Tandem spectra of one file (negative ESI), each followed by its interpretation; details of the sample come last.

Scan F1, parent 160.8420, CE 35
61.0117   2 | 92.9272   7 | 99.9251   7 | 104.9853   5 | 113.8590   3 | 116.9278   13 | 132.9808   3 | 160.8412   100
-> Reads as inorganic or metal-containing ion. Eluted at 13.4 min.

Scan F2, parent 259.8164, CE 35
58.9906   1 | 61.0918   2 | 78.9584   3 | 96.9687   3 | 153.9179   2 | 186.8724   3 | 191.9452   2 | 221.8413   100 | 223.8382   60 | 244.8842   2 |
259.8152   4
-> Reads as inorganic or metal-containing ion. Eluted at 13.4 min.

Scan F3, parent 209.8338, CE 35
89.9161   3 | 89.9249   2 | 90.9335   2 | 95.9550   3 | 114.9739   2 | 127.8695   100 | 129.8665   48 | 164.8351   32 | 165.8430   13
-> Reads as inorganic or metal-containing ion. Eluted at 13.4 min.

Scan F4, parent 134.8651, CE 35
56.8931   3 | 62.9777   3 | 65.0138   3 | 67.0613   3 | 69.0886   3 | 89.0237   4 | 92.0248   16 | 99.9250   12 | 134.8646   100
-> Reads as inorganic or metal-containing ion. A better scan would help confirm this. The spectrum may be mixed. Eluted at 13.4 min.

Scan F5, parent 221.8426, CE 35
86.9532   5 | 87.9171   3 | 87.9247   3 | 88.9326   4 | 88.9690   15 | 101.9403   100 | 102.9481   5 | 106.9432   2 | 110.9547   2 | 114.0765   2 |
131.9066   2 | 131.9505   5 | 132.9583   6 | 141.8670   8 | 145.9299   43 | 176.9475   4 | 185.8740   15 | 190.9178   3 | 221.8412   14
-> Reads as inorganic or metal-containing ion. The spectrum may be mixed. Eluted at 13.4 min.

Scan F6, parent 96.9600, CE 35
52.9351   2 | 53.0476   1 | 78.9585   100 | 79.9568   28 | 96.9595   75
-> Reads as inorganic or metal-containing ion. The spectrum may be mixed. Eluted at 13.4 min.

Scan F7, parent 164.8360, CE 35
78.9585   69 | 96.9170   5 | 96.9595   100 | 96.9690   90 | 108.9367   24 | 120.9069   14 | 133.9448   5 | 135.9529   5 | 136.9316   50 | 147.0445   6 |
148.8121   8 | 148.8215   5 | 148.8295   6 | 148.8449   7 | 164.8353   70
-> Reads as inorganic or metal-containing ion. The spectrum may be mixed. Eluted at 13.4 min.

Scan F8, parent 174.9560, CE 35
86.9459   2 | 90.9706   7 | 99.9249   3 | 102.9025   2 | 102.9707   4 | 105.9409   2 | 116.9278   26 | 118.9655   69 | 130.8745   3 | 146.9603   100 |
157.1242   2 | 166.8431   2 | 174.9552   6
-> Reads as calcium adduct ion (CaC3H3O6-). Eluted at 13.4 min.

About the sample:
Sample origin: Homo sapiens
Mass spectrometer: Thermo Fusion Tribrid Orbitrap
Study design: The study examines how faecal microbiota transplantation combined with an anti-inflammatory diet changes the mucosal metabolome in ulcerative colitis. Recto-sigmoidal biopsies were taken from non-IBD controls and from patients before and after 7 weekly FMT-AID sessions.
Clinical group: non-IBD control
Material: colon biopsy
Treatment: none (non-IBD control)
Sample metadata: chromatography: Reversed phase; ACQUITY UPLC CSH C18 (100 x 1 mm, 1.7 um); factor: Control
Data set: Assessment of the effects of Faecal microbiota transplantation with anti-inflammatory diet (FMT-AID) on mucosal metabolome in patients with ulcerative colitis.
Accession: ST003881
